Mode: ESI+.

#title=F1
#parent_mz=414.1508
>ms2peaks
221.1058 ... 100 [C15H13N2+], 274.1044 ... 13, 313.2066 ... 11, 136.0755 ... 10 [C8H10NO+], 183.1525 ... 10
337.2059 ... 9, 366.1822 ... 9 [C21H24N3O3+ (OS lost)], 247.1228 ... 9 [C17H15N2+], 222.1094 ... 8, 275.1114 ... 8 [C16H19O2S+]
411.1300 ... 7, 361.1026 ... 7, 351.1695 ... 6 [C21H23N2O3+ (HNOS lost)], 351.9506 ... 6
-> Best ion formula, uncertain: C21H24N3O4S+. A better scan would help confirm this. Elutes at 137 s.
Possible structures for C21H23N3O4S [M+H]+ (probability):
  O=C(O)COCCN1CCN(C2=Nc3ccccc3S(=O)c3ccccc32)CC1 (in silico) (0.11)
  not listed (0.89)

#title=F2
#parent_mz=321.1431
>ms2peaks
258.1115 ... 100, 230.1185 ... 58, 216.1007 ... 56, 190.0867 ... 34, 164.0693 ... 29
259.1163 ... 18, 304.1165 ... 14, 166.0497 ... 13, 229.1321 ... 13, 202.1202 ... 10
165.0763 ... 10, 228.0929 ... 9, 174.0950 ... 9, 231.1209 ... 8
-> Precursor loses NH3 to 304.1165. Tentative formulas, best first: C16H21N2O5+, score 0.75. If right, neutral C16H20N2O5, [M+H]+. Assuming C16H21N2O5+: peaks explained: 304.1165 C16H18NO5+, 258.1115 C15H16NO3+, 230.1185 C14H16NO2+, 229.1321 C14H17N2O+, 216.1007 C13H14NO2+, 190.0867 C11H12NO2+, 166.0497 C8H8NO3+, 165.0763 C6H13O5+. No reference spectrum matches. Elutes at 177 s.

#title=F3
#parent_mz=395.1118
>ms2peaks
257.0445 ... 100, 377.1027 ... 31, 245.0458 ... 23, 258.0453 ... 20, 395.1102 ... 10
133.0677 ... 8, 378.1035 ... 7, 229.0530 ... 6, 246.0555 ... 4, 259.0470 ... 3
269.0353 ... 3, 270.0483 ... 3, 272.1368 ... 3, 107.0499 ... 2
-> Precursor loses H2O to 377.1027. Tentative formulas, best first: C17H20ClN4O5+, score 0.25. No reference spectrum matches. Elutes at 193 s.

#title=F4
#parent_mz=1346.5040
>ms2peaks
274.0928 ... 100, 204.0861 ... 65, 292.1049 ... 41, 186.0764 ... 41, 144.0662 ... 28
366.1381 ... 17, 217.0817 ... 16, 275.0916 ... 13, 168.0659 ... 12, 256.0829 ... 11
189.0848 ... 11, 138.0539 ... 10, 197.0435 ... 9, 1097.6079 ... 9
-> Small ions: 168.0659 C8H10NO3+, 144.0662 C6H10NO3+. No formula scored well. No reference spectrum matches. Elutes at 237 s.

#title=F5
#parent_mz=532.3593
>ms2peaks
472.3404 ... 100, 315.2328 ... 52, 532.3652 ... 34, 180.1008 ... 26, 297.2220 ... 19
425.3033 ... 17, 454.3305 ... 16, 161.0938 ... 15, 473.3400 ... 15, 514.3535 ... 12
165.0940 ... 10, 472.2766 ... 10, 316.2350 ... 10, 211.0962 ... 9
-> No formula scored well. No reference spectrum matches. Elutes at 277 s.

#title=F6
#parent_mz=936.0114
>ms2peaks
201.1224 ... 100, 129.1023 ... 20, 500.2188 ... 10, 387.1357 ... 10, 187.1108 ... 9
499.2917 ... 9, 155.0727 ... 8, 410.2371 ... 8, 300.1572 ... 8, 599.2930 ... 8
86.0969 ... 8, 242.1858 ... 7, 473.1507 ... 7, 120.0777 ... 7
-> Small ions: 129.1023 C6H13N2O+, 86.0969 C5H12N+. No formula scored well. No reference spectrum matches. Elutes at 340 s.

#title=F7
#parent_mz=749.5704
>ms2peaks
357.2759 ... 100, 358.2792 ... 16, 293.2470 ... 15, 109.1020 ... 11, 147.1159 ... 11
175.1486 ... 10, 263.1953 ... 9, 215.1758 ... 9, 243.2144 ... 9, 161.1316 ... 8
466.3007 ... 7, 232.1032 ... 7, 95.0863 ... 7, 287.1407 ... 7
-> Small ions: 161.1316 C12H17+, 147.1159 C11H15+, 95.0863 C7H11+. No formula scored well. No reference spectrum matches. Elutes at 359 s.

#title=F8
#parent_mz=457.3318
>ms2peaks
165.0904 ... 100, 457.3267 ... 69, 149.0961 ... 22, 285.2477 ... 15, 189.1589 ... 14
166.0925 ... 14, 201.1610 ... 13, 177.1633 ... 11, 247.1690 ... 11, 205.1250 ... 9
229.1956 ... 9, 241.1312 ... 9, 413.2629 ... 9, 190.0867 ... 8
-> Small ions: 149.0961 C10H13O+. No formula scored well. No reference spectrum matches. Elutes at 375 s.

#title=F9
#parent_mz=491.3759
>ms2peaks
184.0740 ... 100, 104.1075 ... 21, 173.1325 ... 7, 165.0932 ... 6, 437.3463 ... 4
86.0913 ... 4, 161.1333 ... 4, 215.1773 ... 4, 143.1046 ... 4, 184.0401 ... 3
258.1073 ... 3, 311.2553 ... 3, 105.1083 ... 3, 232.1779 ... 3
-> Small ions: 173.1325 C13H17+, 104.1075 C5H14NO+. Possible markers: 104.1075 (choline). No formula scored well. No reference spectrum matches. Elutes at 393 s.

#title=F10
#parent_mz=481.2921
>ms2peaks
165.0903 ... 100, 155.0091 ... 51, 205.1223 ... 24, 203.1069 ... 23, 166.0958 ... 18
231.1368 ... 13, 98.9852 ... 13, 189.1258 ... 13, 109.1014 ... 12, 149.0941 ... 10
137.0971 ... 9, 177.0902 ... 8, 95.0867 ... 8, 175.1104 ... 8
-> Small ions: 109.1014 C8H13+. No formula scored well. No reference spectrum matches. Elutes at 494 s.

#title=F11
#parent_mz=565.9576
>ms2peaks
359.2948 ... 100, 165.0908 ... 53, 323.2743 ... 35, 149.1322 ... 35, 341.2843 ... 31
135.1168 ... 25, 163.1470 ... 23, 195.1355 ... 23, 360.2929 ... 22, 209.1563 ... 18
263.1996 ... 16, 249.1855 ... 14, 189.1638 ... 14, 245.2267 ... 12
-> Small ions: 163.1470 C12H19+, 149.1322 C11H17+, 135.1168 C10H15+. No formula scored well. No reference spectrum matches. Elutes at 504 s.

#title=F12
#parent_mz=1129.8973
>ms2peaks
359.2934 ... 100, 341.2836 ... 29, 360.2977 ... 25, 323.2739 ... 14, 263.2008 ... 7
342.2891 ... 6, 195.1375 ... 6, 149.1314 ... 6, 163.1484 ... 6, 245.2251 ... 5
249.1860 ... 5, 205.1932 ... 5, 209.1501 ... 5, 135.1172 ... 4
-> Small ions: 163.1484 C12H19+, 149.1314 C11H17+. No formula scored well. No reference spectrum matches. Elutes at 504 s.

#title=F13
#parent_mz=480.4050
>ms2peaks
165.0901 ... 100 [C10H13O2+], 480.4035 ... 43 [precursor], 149.0959 ... 17 [C10H13O+], 85.0314 ... 14, 166.0928 ... 11
205.1236 ... 11, 225.0926 ... 11, 144.0991 ... 8, 121.1000 ... 8, 315.2227 ... 7
203.1063 ... 7 [C13H15O2+], 147.1186 ... 6, 477.3144 ... 6, 95.0834 ... 6
-> Tentatively Cc1c(C)c2c(c(C)c1O)CCC(C)(CCCC(C)CCCC(C)(O)CCCC(C)(C)O)O2 or a related isomer (C29H50O4, [M+NH4]+). Elutes at 560 s.
Possible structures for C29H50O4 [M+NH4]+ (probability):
  Cc1c(C)c2c(c(C)c1O)CCC(C)(CCCC(C)CCCC(C)(O)CCCC(C)(C)O)O2 (0.15)
  Cc1c(C)c2c(c(C)c1O)CCC(C)(CCCC(C)CC(O)CC(C)CCCC(C)(C)O)O2 (0.06)
  not listed (0.79)

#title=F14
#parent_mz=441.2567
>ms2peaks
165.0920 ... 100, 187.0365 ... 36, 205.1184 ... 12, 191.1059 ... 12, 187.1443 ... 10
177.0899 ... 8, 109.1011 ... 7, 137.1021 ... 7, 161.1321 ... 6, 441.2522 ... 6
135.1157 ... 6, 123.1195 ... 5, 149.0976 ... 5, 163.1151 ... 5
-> Small ions: 161.1321 C12H17+, 109.1011 C8H13+. No formula scored well. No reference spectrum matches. Elutes at 576 s.

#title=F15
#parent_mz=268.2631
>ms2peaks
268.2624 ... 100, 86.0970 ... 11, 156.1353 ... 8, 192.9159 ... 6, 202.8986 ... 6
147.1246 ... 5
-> Best ion formula, uncertain: C17H34NO+. Elutes at 634 s.

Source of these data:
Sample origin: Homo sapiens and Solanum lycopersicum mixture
Acquired on: maXis
Sample metadata: material: mixture of human serum (NIST SRM 1950), human fecal extracts and tomato seedling extract; serum percent: 25; extract: 70/30 methanol/water, SPE Oasis HLB
Dataset: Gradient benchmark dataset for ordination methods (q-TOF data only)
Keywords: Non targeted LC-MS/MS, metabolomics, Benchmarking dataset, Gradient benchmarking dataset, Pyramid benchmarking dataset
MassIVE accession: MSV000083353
